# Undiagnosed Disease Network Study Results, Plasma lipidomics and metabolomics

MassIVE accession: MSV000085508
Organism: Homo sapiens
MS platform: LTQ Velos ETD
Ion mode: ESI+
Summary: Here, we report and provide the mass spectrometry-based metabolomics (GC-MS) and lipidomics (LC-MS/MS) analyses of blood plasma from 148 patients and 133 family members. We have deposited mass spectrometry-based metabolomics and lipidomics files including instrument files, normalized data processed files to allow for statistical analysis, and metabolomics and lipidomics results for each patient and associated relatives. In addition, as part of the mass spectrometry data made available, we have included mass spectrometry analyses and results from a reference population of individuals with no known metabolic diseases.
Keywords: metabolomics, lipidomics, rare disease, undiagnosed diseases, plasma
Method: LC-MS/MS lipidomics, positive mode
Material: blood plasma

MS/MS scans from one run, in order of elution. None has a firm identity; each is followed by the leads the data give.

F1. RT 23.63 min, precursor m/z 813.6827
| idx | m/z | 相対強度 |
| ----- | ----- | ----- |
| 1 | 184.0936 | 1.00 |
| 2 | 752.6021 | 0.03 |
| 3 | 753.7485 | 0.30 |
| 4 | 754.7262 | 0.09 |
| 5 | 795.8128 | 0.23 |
The ion is C47H94N2O6P+. This scan alone may not settle the call.

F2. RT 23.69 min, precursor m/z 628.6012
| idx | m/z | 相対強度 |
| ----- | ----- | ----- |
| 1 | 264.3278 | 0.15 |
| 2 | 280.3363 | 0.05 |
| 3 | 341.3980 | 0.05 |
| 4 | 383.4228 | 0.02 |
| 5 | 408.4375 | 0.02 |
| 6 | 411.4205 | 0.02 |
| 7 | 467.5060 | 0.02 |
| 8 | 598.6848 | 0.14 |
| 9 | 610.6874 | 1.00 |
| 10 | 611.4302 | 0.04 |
Reads as inorganic or metal-containing ion.

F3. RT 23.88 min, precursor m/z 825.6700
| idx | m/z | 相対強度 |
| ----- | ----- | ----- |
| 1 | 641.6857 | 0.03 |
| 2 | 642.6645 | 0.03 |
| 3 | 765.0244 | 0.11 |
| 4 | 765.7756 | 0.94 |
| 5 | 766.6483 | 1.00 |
Tentative composition C46H93N2NaO6P+. The selected precursor is its M+2 isotope peak.

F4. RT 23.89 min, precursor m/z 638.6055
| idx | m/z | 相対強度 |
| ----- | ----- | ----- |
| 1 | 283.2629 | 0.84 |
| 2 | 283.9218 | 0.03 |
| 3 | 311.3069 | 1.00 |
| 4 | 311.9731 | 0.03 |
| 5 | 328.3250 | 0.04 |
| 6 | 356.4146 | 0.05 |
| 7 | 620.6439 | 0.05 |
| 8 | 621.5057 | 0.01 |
Tentative composition C40H80NO4+.

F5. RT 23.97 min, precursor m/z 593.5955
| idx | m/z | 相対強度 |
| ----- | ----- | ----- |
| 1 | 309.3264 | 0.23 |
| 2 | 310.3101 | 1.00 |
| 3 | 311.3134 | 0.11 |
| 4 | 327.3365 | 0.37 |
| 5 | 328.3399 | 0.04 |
[M+H]+ of C38H76N2O2; probably CCCCCCCCCCCCCCCCCC(=O)NCCNC(=O)CCCCCCCCCCCCCCCCC or a near isomer. Class: Fatty Acyls.
Annotated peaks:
- 309.3264 C20H41N2+
- 310.3101 C20H40NO+
- 327.3365 C20H43N2O+
Structure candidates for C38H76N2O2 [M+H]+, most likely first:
- CCCCCCCCCCCCCCCCCC(=O)NCCNC(=O)CCCCCCCCCCCCCCCCC, p=0.75
- not listed, p=0.25

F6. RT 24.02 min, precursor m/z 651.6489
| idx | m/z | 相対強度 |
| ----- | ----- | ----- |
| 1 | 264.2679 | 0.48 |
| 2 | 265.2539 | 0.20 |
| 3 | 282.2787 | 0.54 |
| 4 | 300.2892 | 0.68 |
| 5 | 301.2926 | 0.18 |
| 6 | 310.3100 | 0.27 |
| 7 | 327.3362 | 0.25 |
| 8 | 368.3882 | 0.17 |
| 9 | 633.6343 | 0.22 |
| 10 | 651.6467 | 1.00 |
Reads as inorganic or metal-containing ion. This scan alone may not settle the call.

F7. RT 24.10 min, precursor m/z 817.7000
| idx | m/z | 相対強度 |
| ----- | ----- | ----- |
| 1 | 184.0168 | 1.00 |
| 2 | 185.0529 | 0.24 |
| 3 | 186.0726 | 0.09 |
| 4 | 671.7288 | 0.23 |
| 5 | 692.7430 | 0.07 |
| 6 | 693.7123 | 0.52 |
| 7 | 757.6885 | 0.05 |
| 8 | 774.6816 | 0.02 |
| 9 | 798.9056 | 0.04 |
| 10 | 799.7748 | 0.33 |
Tentative composition C47H96N2O6P+. The selected precursor is its M+2 isotope peak.

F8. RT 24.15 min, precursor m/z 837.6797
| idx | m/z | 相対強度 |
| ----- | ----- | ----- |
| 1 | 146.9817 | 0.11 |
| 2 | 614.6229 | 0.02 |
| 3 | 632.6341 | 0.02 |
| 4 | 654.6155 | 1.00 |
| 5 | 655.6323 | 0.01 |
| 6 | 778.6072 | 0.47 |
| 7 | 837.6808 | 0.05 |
Probably SM 42:1;O2, C47H95N2O6P, as [M+Na]+.
Annotated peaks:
- 146.9817 C2H5NaO4P+
- 778.6072 C44H86NNaO6P+ loss of C3H9N
- 837.6808 C47H95N2NaO6P+ precursor

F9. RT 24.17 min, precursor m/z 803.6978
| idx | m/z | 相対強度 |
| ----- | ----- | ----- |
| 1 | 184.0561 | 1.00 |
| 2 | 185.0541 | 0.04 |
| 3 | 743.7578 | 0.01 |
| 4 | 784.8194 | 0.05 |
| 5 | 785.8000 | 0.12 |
The ion is C46H96N2O6P+. This scan alone may not settle the call. Much of the strong signal is not assigned to this ion.

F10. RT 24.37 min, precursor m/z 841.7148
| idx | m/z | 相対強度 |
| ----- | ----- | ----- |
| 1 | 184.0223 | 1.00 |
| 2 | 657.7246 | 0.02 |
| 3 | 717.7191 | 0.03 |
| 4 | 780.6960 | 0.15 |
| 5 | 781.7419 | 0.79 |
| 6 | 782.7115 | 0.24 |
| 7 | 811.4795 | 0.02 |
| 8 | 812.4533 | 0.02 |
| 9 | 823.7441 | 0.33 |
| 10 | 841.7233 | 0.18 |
Tentative composition C49H98N2O6P+. This scan alone may not settle the call.

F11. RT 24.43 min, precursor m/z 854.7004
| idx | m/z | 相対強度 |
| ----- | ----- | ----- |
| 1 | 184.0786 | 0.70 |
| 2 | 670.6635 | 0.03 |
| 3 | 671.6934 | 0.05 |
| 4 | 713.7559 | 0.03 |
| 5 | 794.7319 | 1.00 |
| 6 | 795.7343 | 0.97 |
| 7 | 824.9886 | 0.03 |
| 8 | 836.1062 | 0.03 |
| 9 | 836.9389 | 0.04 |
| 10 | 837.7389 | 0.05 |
Tentative composition C50H97NO7P+. This scan alone may not settle the call.

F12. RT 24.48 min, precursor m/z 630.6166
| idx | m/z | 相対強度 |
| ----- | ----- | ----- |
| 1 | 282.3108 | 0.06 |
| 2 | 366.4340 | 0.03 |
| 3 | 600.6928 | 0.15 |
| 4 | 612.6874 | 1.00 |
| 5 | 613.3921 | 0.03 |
Reads as inorganic or metal-containing ion.

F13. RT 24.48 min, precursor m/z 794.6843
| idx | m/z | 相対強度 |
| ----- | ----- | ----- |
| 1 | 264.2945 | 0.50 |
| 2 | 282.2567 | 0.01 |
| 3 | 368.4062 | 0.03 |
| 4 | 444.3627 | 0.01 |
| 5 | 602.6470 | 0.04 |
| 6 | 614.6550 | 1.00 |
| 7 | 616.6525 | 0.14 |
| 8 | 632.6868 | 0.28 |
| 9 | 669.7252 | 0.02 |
Tentative composition C48H92NO7+. This scan alone may not settle the call.

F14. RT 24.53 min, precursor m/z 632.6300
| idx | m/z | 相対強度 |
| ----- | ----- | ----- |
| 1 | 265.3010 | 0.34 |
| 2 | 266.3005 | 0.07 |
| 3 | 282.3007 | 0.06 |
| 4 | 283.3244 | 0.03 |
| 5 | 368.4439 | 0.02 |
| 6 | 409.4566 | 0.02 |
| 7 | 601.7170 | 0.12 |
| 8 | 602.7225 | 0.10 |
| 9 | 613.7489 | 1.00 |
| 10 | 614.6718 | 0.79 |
Reads as inorganic or metal-containing ion.

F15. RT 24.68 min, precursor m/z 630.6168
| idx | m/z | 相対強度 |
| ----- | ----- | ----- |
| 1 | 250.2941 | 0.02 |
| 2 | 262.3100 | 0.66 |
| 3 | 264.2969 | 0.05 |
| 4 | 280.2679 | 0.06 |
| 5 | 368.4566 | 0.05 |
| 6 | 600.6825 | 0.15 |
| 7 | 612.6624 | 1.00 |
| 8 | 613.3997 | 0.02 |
The ion is C42H80NO2+. This scan alone may not settle the call. Much of the strong signal is not assigned to this ion.

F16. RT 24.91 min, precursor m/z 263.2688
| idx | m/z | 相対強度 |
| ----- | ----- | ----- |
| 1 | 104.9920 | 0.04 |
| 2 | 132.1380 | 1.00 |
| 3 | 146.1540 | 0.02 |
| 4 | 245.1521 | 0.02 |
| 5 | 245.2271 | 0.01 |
Tentative composition C14H35N2O2+.
Annotated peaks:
- 132.1380 C7H18NO+ loss of C7H17NO

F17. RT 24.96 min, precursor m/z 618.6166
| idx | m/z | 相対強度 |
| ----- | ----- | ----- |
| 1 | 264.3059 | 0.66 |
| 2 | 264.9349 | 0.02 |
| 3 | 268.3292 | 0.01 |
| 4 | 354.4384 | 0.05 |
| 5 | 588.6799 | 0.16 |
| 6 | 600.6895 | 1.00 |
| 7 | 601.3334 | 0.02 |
Reads as inorganic or metal-containing ion.

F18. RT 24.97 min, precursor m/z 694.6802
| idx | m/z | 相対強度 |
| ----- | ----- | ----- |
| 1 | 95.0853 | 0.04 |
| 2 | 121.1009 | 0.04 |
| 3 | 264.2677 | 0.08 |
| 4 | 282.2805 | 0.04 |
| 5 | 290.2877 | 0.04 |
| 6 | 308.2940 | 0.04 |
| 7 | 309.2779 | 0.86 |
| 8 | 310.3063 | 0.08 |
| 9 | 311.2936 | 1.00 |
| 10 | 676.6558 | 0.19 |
Formula candidates: C43H88N3O3+ (score 0.38, explains 62%).

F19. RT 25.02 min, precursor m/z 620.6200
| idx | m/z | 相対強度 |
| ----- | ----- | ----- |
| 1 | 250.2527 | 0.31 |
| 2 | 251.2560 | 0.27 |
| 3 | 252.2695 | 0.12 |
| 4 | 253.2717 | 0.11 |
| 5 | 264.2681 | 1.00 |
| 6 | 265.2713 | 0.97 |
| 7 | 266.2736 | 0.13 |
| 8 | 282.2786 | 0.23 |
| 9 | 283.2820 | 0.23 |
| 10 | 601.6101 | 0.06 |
Tentative composition C41H80NO2+. The selected precursor is its M+2 isotope peak.

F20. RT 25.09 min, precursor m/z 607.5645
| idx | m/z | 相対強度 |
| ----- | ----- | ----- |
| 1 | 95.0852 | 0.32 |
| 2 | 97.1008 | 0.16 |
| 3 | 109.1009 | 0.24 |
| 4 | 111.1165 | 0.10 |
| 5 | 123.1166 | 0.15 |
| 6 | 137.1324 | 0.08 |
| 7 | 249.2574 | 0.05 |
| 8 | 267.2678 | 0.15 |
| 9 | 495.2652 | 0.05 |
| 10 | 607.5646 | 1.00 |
The ion is C39H75O4+. Class: Glycerolipids.
Annotated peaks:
- 95.0852 C7H11+
- 97.1008 C7H13+
- 109.1009 C8H13+
- 111.1165 C8H15+
- 123.1166 C9H15+
- 137.1324 C10H17+
- 249.2574 C18H33+
- 267.2678 C18H35O+
- 607.5646 C39H75O4+ precursor

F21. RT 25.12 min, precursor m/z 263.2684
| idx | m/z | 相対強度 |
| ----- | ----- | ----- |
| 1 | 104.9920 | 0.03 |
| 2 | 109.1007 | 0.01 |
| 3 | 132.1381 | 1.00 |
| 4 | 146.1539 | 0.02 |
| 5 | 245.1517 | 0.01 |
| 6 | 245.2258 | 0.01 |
Tentative composition C14H35N2O2+.
Annotated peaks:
- 132.1381 C7H18NO+ loss of C7H17NO

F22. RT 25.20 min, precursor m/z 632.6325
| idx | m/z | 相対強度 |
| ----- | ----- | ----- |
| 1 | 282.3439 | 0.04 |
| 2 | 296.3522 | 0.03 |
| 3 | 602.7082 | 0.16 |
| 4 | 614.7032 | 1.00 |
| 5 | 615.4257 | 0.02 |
Tentative composition C42H82NO2+. This scan alone may not settle the call. Much of the strong signal is not assigned to this ion.

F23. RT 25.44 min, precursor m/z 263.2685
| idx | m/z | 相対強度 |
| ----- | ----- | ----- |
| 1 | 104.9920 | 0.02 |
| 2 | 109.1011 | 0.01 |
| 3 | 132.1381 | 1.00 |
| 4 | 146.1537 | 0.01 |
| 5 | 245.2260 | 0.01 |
Tentative composition C14H35N2O2+.
Annotated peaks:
- 132.1381 C7H18NO+ loss of C7H17NO

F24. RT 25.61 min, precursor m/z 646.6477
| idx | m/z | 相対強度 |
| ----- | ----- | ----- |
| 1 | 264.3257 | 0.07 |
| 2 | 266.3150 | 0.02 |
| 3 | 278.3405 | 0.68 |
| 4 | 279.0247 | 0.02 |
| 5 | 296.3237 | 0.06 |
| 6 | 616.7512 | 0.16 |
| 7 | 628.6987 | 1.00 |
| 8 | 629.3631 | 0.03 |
The ion is C43H84NO2+. This scan alone may not settle the call. Much of the strong signal is not assigned to this ion.

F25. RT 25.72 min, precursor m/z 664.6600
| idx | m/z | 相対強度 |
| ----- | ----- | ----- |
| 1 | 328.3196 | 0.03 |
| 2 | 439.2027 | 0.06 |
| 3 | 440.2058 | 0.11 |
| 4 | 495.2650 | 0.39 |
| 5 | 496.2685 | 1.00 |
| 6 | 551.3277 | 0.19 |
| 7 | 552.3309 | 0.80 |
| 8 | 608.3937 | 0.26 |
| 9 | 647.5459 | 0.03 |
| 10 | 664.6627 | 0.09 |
Tentative composition C43H86NO3+. Much of the strong signal is not assigned to this ion.

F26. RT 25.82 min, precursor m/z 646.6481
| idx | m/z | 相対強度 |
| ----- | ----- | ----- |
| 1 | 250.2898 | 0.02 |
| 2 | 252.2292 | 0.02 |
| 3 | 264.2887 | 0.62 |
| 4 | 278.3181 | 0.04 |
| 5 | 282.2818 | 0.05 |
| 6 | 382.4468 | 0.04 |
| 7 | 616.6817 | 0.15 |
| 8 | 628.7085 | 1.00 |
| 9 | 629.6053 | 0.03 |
The ion is C43H84NO2+. This scan alone may not settle the call. Much of the strong signal is not assigned to this ion.

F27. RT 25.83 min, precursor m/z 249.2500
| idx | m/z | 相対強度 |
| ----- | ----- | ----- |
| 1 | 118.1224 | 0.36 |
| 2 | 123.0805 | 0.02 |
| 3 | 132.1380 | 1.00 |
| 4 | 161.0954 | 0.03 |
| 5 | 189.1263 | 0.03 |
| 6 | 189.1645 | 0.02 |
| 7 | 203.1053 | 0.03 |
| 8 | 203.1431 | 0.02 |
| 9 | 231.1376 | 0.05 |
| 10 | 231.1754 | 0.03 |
No confident match or formula.

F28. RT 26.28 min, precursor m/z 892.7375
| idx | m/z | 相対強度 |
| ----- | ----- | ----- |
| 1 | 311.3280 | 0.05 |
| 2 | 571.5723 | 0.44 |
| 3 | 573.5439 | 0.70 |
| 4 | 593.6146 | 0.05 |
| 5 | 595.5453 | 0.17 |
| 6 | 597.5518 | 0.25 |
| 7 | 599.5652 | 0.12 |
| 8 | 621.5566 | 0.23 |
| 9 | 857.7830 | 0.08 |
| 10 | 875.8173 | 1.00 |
The ion is C57H98NO6+. This scan alone may not settle the call.

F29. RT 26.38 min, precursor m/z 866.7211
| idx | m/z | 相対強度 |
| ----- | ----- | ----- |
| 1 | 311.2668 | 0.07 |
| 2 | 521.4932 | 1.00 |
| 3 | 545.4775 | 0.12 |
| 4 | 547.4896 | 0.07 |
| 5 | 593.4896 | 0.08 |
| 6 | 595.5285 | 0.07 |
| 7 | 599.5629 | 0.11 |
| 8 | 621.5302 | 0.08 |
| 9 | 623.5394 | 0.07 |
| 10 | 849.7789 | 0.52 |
Tentative composition C55H96NO6+.
Annotated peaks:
- 521.4932 C34H65O3+
- 545.4775 C32H65O6+
- 593.4896 C40H65O3+
- 595.5285 C37H71O5+
- 599.5629 C40H73NO2+•
- 623.5394 C42H71O3+

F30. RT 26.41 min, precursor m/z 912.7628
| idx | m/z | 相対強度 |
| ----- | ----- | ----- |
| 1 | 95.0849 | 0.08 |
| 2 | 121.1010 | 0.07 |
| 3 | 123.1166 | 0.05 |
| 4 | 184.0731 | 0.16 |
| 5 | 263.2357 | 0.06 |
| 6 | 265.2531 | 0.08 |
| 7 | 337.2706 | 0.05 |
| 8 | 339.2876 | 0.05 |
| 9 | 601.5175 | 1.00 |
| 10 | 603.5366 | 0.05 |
Tentative composition C57H102NO7+.
Annotated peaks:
- 95.0849 C7H11+
- 121.1010 C9H13+
- 123.1166 C9H15+
- 184.0731 C9H12O4+•
- 263.2357 C18H31O+
- 339.2876 C21H39O3+
- 601.5175 C39H69O4+

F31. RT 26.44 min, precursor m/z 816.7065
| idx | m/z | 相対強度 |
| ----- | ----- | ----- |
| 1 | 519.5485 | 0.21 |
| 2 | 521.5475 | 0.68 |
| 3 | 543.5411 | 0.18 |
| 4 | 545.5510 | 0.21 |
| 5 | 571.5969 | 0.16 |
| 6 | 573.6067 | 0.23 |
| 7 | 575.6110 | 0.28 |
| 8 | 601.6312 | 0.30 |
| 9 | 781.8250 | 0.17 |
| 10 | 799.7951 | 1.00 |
The ion is C51H94NO6+. This scan alone may not settle the call.

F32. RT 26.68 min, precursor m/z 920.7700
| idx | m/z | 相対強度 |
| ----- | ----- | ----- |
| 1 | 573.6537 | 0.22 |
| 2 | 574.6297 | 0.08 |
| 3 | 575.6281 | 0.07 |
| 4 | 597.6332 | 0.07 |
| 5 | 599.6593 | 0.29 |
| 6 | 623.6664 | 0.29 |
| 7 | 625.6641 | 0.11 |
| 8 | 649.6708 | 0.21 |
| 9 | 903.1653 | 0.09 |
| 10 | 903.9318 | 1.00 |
Tentative composition C59H102NO6+. This scan alone may not settle the call.

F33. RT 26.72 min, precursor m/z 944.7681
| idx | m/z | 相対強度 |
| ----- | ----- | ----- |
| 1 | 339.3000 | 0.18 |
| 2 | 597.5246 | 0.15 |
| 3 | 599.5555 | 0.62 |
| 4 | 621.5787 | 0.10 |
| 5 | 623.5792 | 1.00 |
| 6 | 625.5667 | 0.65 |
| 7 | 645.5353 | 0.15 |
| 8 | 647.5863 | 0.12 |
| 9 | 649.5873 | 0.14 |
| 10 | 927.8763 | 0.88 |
Tentative composition C61H102NO6+.

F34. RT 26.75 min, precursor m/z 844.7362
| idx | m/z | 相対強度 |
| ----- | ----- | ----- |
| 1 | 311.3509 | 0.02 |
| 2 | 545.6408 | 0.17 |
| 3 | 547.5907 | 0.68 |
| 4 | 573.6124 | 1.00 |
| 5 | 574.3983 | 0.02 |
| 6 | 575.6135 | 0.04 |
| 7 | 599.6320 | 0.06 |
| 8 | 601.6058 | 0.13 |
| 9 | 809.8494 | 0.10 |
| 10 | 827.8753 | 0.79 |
Tentative composition C53H98NO6+.
